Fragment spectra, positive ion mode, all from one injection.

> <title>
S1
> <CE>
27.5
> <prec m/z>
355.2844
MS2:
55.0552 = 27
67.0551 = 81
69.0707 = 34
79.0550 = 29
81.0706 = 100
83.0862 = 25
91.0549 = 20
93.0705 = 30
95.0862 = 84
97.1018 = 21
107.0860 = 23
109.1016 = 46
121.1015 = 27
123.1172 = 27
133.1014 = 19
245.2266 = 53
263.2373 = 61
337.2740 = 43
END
Ion C21H39O4+, likely [M+H]+ of C21H38O4; structure open. Confidence 0.97.
Peak formulas, by exact mass: 55.0552 C4H7+; 67.0551 C5H7+; 69.0707 C5H9+; 79.0550 C6H7+; 81.0706 C6H9+; 83.0862 C6H11+; 91.0549 C7H7+; 93.0705 C7H9+; 95.0862 C7H11+; 97.1018 C7H13+; 107.0860 C8H11+; 109.1016 C8H13+; 121.1015 C9H13+; 123.1172 C9H15+; 133.1014 C10H13+; 245.2266 C18H29+; 263.2373 C18H31O+; 337.2740 C21H37O3+

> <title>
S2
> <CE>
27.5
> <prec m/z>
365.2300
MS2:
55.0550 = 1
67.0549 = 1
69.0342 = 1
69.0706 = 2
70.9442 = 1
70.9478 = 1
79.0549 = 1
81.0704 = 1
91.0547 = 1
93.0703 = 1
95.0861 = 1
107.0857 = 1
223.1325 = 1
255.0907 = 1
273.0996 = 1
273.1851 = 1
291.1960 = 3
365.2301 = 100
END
Fragments with one fitting formula: 107.0857 C8H11+, 95.0861 C7H11+, 93.0703 C7H9+, 91.0547 C7H7+, 81.0704 C6H9+, 79.0549 C6H7+, 69.0706 C5H9+, 69.0342 C4H5O+, 67.0549 C5H7+. Candidate ion formulas, none certain: C19H34NaO5+, score 0.19.

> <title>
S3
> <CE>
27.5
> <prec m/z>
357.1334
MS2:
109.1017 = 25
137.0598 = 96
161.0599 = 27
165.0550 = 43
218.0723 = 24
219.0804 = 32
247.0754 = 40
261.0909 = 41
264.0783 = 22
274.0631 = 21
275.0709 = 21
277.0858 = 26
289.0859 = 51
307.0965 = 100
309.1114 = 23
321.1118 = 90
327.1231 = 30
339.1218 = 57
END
Ion C20H21O6+, likely [M+H]+ of C20H20O6; structure open. Confidence 0.80.
Possible structures for C20H20O6 [M+H]+ (probability): Balanophonin, COc1cc(C2Oc3c(OC)cc(C=CC=O)cc3C2CO)ccc1O 0.43; COc1cc2c(cc1O)-c1c(OC)cc(C=CC=O)cc1C(CO)C2O 0.04; other 0.53
Peak formulas, by exact mass: 109.1017 C8H13+; 137.0598 C8H9O2+; 161.0599 C10H9O2+; 165.0550 C9H9O3+; 218.0723 C16H10O+•; 219.0804 C16H11O+; 247.0754 C17H11O2+; 261.0909 C18H13O2+; 264.0783 C17H12O3+•; 274.0631 C18H10O3+•; 275.0709 C18H11O3+; 277.0858 C18H13O3+; 289.0859 C19H13O3+; 307.0965 C19H15O4+; 327.1231 C19H19O5+

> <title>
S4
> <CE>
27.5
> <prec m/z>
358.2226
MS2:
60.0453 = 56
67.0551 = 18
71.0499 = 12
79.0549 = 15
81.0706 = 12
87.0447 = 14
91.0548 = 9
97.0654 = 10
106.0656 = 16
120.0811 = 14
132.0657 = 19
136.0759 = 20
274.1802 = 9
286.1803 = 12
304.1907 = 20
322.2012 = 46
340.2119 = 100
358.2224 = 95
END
Ion C18H32NO6+, likely [M+H]+ of C18H31NO6; structure open. Confidence 0.85.
Peak formulas, by exact mass: 60.0453 C2H6NO+; 67.0551 C5H7+; 71.0499 C4H7O+; 79.0549 C6H7+; 81.0706 C6H9+; 87.0447 C4H7O2+; 91.0548 C7H7+; 97.0654 C6H9O+; 106.0656 C7H8N+; 120.0811 C8H10N+; 132.0657 C5H10NO3+; 136.0759 C8H10NO+; 274.1802 C17H24NO2+; 286.1803 C18H24NO2+; 304.1907 C18H26NO3+; 340.2119 C18H30NO5+; 358.2224 precursor

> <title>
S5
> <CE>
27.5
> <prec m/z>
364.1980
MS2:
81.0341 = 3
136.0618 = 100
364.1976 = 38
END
Tentative composition C17H26N5O4+. Confidence 0.66.

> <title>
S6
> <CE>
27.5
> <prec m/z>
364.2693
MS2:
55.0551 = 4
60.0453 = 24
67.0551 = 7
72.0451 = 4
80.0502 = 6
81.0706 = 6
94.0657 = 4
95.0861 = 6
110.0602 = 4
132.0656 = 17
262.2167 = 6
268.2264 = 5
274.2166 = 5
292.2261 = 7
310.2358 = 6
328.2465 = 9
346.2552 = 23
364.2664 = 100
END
Fragments with one fitting formula: 132.0656 C5H10NO3+, 110.0602 C6H8NO+, 95.0861 C7H11+, 94.0657 C6H8N+, 81.0706 C6H9+, 80.0502 C5H6N+, 72.0451 C3H6NO+.

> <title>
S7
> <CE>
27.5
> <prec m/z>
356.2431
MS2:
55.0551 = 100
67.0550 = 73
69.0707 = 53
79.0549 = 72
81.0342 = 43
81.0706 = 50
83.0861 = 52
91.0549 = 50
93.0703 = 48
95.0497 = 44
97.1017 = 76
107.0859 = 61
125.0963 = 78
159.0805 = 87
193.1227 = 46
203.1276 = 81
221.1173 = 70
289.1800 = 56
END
Ion C19H34NO5+, likely [M+NH4]+ of C19H30O5; structure open. Confidence 0.82.
Peak formulas, by exact mass: 55.0551 C4H7+; 67.0550 C5H7+; 69.0707 C5H9+; 79.0549 C6H7+; 81.0342 C5H5O+; 81.0706 C6H9+; 83.0861 C6H11+; 91.0549 C7H7+; 93.0703 C7H9+; 95.0497 C6H7O+; 97.1017 C7H13+; 107.0859 C8H11+; 125.0963 C8H13O+; 159.0805 C11H11O+; 193.1227 C12H17O2+; 203.1276 C10H19O4+; 289.1800 C18H25O3+

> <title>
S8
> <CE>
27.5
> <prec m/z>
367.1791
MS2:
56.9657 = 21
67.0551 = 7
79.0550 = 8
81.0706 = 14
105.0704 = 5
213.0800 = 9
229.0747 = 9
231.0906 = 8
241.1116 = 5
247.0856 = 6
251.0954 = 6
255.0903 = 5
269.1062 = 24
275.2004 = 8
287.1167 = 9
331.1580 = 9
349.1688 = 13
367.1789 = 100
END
Reads as metal adduct ion. Confidence 0.56.

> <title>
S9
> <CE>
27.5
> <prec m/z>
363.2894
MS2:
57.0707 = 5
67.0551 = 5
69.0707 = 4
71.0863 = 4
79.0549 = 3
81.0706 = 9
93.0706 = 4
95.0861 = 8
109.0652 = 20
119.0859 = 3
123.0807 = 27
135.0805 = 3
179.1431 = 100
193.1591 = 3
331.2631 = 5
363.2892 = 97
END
[M+H]+ of C23H38O3; a weak lead is methyl 11-(3,4-dimethyl-5-pentylfuran-2-yl)undec-10-enoate, CCCCCc1oc(C=CCCCCCCCCC(=O)OC)c(C)c1C or something close to it. Likely class: Fatty Acyls. Confidence 0.58.
Possible structures for C23H38O3 [M+H]+ (probability): methyl 11-(3,4-dimethyl-5-pentylfuran-2-yl)undec-10-enoate, CCCCCc1oc(C=CCCCCCCCCC(=O)OC)c(C)c1C 0.58; other 0.42
Peak formulas, by exact mass: 57.0707 C4H9+; 67.0551 C5H7+; 71.0863 C5H11+; 81.0706 C6H9+; 95.0861 C7H11+; 109.0652 C7H9O+; 123.0807 C8H11O+; 179.1431 C12H19O+; 363.2892 precursor

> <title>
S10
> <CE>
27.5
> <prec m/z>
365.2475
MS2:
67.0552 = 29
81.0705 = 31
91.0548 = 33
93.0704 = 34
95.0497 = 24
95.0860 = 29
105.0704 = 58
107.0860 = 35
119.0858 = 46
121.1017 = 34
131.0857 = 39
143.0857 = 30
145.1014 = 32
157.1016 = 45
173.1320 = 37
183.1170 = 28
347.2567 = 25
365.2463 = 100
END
Candidate ion formulas, none certain: C25H33O2+, score 0.81. Under C25H33O2+: fragment formulas: 183.1170 C14H15+, 173.1320 C13H17+, 157.1016 C12H13+, 145.1014 C11H13+, 143.0857 C11H11+, 131.0857 C10H11+, 121.1017 C9H13+, 119.0858 C9H11+, 107.0860 C8H11+, 105.0704 C8H9+, 95.0860 C7H11+, 95.0497 C6H7O+, 93.0704 C7H9+, 91.0548 C7H7+, 81.0705 C6H9+, 67.0552 C5H7+.

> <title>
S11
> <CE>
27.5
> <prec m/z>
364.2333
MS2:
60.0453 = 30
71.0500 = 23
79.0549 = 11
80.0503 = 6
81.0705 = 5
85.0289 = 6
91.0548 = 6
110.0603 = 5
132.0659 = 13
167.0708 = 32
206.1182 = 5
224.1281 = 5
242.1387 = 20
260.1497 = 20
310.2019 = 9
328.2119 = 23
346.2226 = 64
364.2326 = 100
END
Tentative composition C17H34NO7+. Confidence 0.83.
Peak formulas, by exact mass: 60.0453 C2H6NO+; 71.0500 C4H7O+; 79.0549 C6H7+; 80.0503 C5H6N+; 81.0705 C6H9+; 85.0289 C4H5O2+; 91.0548 C7H7+; 110.0603 C6H8NO+; 132.0659 C5H10NO3+; 167.0708 C9H11O3+; 260.1497 C12H22NO5+; 310.2019 C17H28NO4+; 328.2119 C17H30NO5+; 346.2226 C17H32NO6+; 364.2326 precursor

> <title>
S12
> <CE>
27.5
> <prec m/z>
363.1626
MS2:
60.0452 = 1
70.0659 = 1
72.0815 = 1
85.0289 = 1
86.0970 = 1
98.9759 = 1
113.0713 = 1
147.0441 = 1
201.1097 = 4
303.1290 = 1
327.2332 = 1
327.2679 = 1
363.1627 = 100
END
Losses from the precursor: C6H10O5 to 201.1097. Fragments with one fitting formula: 113.0713 C5H9N2O+, 86.0970 C5H12N+, 85.0289 C4H5O2+, 72.0815 C4H10N+, 70.0659 C4H8N+.

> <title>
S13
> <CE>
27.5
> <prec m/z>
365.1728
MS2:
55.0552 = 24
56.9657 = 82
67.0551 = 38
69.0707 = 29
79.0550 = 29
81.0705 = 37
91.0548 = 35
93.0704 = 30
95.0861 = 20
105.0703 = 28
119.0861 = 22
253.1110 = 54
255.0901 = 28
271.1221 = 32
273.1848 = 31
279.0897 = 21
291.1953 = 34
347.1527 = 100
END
Probably not a sample metabolite as such: calcium adduct ion, CaC14H31NO7+. Confidence 0.53.

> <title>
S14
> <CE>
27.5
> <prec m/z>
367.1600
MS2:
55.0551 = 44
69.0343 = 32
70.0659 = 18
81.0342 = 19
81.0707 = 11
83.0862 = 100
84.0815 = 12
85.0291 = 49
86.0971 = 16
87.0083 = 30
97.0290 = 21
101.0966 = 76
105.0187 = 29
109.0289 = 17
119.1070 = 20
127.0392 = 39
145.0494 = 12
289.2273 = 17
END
Fragments with one fitting formula: 127.0392 C6H7O3+, 119.1070 C6H15O2+, 109.0289 C6H5O2+, 105.0187 C3H5O4+, 101.0966 C6H13O+, 97.0290 C5H5O2+, 87.0083 C3H3O3+, 86.0971 C5H12N+, 85.0291 C4H5O2+, 84.0815 C5H10N+, 83.0862 C6H11+, 81.0342 C5H5O+.

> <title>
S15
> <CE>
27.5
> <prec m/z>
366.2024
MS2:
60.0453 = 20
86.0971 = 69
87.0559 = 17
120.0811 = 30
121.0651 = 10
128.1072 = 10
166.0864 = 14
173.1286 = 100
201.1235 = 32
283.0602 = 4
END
[M+H]+ of C18H27N3O5; a weak lead is Ser-Leu-Phe, CC(C)CC(NC(=O)C(N)CO)C(=O)NC(Cc1ccccc1)C(=O)O or something close to it. Likely class: Polypeptides. Confidence 0.53.
Possible structures for C18H27N3O5 [M+H]+ (probability): Ser-Leu-Phe, CC(C)CC(NC(=O)C(N)CO)C(=O)NC(Cc1ccccc1)C(=O)O 0.26; Ser-Ile-Phe, CCC(C)C(NC(=O)C(N)CO)C(=O)NC(Cc1ccccc1)C(=O)O 0.07; other 0.67
Peak formulas, by exact mass: 60.0453 C2H6NO+; 86.0971 C5H12N+; 87.0559 C3H7N2O+; 120.0811 C8H10N+; 121.0651 C8H9O+; 128.1072 C7H14NO+; 166.0864 C9H12NO2+; 173.1286 C8H17N2O2+; 201.1235 C9H17N2O3+

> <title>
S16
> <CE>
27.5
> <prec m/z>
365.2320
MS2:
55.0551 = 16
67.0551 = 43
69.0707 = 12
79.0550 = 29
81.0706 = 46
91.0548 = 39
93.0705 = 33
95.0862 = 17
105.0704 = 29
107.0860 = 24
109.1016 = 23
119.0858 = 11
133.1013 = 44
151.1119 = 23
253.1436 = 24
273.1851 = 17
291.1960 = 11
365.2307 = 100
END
Fragments with one fitting formula: 151.1119 C10H15O+, 133.1013 C10H13+, 119.0858 C9H11+, 109.1016 C8H13+, 107.0860 C8H11+, 105.0704 C8H9+, 95.0862 C7H11+, 93.0705 C7H9+, 91.0548 C7H7+, 81.0706 C6H9+.

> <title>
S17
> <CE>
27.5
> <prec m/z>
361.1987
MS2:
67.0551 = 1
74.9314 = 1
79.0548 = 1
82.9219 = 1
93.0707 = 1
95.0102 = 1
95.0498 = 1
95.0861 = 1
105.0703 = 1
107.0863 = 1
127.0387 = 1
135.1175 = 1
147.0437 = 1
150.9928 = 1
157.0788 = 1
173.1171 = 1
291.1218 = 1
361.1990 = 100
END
Tentative composition C19H30NaO5+. Confidence 0.79.
Possible structures for C19H30O5 [M+Na]+ (probability): CC(=O)OCC=C(COC(C)=O)CC(O)C=C(C)CCC=C(C)C 0.16; CC(=O)OCC=C(C)CCC=C(C)C(O)CC=C(C)COC(C)=O 0.10; C=C(C)C(O)CCC(C)=CCCC(=CCOC(C)=O)COC(C)=O (in silico) 0.03; other 0.71
Peak formulas, by exact mass: 67.0551 C5H7+; 79.0548 C6H7+; 93.0707 C7H9+; 95.0102 C3H4NaO2+; 95.0498 C6H7O+; 95.0861 C7H11+; 105.0703 C8H9+; 107.0863 C8H11+; 127.0387 C6H7O3+; 135.1175 C10H15+; 147.0437 C9H7O2+; 173.1171 C9H17O3+; 291.1218 C14H20NaO5+; 361.1990 precursor

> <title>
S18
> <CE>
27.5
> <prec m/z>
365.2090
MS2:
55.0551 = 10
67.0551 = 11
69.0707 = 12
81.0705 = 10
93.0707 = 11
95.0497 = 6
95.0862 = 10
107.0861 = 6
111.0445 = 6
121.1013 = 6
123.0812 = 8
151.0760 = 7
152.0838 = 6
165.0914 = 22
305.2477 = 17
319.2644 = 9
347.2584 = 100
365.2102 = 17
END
Fragments with one fitting formula: 151.0760 C9H11O2+, 123.0812 C8H11O+, 121.1013 C9H13+, 111.0445 C6H7O2+, 107.0861 C8H11+, 95.0862 C7H11+, 95.0497 C6H7O+, 81.0705 C6H9+.

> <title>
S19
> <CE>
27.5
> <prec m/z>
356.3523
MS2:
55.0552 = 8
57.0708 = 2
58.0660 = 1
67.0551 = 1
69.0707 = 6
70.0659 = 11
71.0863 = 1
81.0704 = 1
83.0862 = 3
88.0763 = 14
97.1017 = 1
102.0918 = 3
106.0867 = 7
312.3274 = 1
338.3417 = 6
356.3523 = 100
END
[M+H]+ of C22H45NO2; probably n-oleyldiethanolamine, CCCCCCCCC=CCCCCCCCCN(CCO)CCO or a near isomer. Confidence 0.72.
Possible structures for C22H45NO2 [M+H]+ (probability): n-oleyldiethanolamine, CCCCCCCCC=CCCCCCCCCN(CCO)CCO 0.72; other 0.28
Peak formulas, by exact mass: 55.0552 C4H7+; 57.0708 C4H9+; 58.0660 C3H8N+; 69.0707 C5H9+; 70.0659 C4H8N+; 83.0862 C6H11+; 88.0763 C4H10NO+; 97.1017 C7H13+; 102.0918 C5H12NO+; 106.0867 C4H12NO2+; 312.3274 C20H42NO+; 356.3523 precursor

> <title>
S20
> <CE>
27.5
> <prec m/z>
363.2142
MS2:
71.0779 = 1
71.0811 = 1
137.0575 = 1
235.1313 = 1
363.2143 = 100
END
Tentative composition C19H32NaO5+. Confidence 0.89.
Possible structures for C19H32O5 [M+Na]+ (probability): CCCC=C1CC(CO)(COC(=O)CC(C(C)C)C(C)C)OC1=O 0.07; COc1c(O)c(C)c(CCCCCCCCCCO)c(O)c1OC 0.03; other 0.90
Peak formulas, by exact mass: 137.0575 C6H10NaO2+; 235.1313 C12H20NaO3+; 363.2143 precursor

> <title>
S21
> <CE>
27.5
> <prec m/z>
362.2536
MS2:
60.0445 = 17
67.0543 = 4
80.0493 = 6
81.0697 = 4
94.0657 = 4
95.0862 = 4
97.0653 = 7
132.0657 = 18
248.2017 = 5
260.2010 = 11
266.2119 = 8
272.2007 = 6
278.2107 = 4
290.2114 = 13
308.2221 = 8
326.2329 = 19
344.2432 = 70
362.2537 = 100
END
[M+H]+ of C18H35NO6; a weak lead is Broussonetine E, O=C(CCCO)CCCCCCCCC(O)C1NC(CO)C(O)C1O or something close to it. Likely class: Pyrrolidines. Confidence 0.50.
Peak formulas, by exact mass: 60.0445 C2H6NO+; 67.0543 C5H7+; 80.0493 C5H6N+; 81.0697 C6H9+; 94.0657 C6H8N+; 95.0862 C7H11+; 97.0653 C6H9O+; 132.0657 C5H10NO3+; 248.2017 C16H26NO+; 260.2010 C17H26NO+; 266.2119 C16H28NO2+; 290.2114 C18H28NO2+; 308.2221 C18H30NO3+; 326.2329 C18H32NO4+; 344.2432 C18H34NO5+; 362.2537 precursor

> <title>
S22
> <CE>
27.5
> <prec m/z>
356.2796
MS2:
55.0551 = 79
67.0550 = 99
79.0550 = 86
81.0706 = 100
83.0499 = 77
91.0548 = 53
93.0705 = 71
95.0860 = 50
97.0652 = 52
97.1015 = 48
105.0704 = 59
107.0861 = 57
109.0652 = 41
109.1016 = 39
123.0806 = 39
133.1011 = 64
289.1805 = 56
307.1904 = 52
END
Ion C20H38NO4+, likely [M+NH4]+ of C20H34O4; structure open. Confidence 0.84.
Peak formulas, by exact mass: 55.0551 C4H7+; 67.0550 C5H7+; 79.0550 C6H7+; 81.0706 C6H9+; 83.0499 C5H7O+; 91.0548 C7H7+; 93.0705 C7H9+; 95.0860 C7H11+; 97.0652 C6H9O+; 97.1015 C7H13+; 105.0704 C8H9+; 107.0861 C8H11+; 109.0652 C7H9O+; 109.1016 C8H13+; 123.0806 C8H11O+; 133.1011 C10H13+

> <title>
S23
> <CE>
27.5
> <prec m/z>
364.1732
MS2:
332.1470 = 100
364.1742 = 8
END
Tentative composition C17H27NNaO6+. Confidence 0.61.
Peak formulas, by exact mass: 332.1470 C16H23NNaO5+; 364.1742 precursor

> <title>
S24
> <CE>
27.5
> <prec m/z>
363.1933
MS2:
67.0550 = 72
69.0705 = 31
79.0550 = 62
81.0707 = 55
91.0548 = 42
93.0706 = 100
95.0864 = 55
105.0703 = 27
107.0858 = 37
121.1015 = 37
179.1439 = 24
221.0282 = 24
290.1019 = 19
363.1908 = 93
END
Fragments with one fitting formula: 121.1015 C9H13+, 107.0858 C8H11+, 105.0703 C8H9+, 93.0706 C7H9+, 91.0548 C7H7+, 79.0550 C6H7+, 69.0705 C5H9+.

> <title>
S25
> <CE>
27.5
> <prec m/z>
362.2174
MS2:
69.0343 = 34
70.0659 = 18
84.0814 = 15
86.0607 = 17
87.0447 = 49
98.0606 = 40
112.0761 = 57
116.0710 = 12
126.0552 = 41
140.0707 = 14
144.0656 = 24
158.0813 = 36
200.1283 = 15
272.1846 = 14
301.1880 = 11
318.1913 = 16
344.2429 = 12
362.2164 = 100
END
Tentative composition C17H32NO7+. Confidence 0.82.
Possible structures for C17H28O7 [M+NH4]+ (probability): Monic acid A, CC(=CC(=O)O)CC1OCC(CC2OC2C(C)C(C)O)C(O)C1O 0.30; other 0.70
Peak formulas, by exact mass: 69.0343 C4H5O+; 70.0659 C4H8N+; 84.0814 C5H10N+; 86.0607 C4H8NO+; 87.0447 C4H7O2+; 98.0606 C5H8NO+; 112.0761 C6H10NO+; 116.0710 C5H10NO2+; 126.0552 C6H8NO2+; 140.0707 C7H10NO2+; 144.0656 C6H10NO3+; 158.0813 C7H12NO3+; 200.1283 C10H18NO3+; 318.1913 C15H28NO6+; 362.2164 precursor

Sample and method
Study organism: Broussonetia papyrifera
Mass spectrometer: Q Exactive
Study: Reference metabolome of Broussonetia papyrifera, several tissues, redundant spectra removed
